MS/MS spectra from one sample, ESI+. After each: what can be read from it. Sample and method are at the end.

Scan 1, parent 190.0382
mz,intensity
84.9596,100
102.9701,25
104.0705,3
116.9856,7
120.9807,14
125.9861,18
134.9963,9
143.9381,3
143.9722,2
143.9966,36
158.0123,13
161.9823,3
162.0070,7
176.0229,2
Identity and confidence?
Probably not a sample metabolite as such: calcium adduct ion, CaC5H12NO4+. Confidence 0.96. Retention time: 1510 s.

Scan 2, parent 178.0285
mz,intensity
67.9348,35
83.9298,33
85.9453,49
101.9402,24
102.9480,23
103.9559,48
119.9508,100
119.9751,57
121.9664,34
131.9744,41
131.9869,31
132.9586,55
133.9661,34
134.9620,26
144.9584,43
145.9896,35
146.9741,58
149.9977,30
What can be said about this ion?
Likely inorganic or metal-containing ion. Confidence 0.80. Retention time: 1511 s.

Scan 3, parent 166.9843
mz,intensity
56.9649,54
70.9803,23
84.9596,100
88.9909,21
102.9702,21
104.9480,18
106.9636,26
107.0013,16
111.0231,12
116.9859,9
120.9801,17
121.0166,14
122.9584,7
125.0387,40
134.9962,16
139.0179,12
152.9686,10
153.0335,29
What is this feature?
Likely inorganic or metal-containing ion. Confidence 0.80. Retention time: 1511 s.

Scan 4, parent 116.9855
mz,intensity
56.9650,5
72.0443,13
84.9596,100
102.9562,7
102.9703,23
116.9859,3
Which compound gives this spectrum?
Likely inorganic or metal-containing ion. Confidence 0.80. Retention time: 1511 s.

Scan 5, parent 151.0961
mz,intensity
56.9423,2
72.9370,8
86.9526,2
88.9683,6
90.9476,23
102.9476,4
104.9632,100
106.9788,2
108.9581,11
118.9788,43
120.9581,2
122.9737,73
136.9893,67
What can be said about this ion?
Ion C6H15O4+, likely [M+H]+ of C6H14O4; structure open. Much of the strong signal is not assigned to this ion. Retention time: 1512 s.

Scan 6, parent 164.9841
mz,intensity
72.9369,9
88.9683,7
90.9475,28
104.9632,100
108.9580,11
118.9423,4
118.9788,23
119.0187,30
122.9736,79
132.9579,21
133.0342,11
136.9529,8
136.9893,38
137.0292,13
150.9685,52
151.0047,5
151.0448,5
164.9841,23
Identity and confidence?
Probably not a sample metabolite as such: iron adduct ion, FeC3H9O4+. Confidence 0.97. Retention time: 1512 s.

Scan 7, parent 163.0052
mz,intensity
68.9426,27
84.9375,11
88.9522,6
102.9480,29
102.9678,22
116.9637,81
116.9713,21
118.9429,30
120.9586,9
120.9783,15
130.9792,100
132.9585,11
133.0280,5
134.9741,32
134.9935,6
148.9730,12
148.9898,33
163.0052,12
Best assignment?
Likely inorganic or metal-containing ion. Confidence 0.80. Retention time: 1514 s.

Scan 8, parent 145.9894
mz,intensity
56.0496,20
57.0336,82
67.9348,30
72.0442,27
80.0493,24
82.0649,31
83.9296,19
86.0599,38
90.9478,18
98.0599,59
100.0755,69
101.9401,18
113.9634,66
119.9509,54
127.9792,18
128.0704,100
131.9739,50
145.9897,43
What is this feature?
Probably not a sample metabolite as such: iron adduct ion, FeC3H8NO2+. This scan alone may not settle the call. Confidence 0.95. Retention time: 1514 s.

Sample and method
Instrument: Q Exactive HF
Sample: method: LC-HRMS Q Exactive HF, positive mode; extract: solid-phase extraction (HLB disk), acetonitrile/water 10:90; setting: river, Luxembourg monitoring; material: river surface water
Data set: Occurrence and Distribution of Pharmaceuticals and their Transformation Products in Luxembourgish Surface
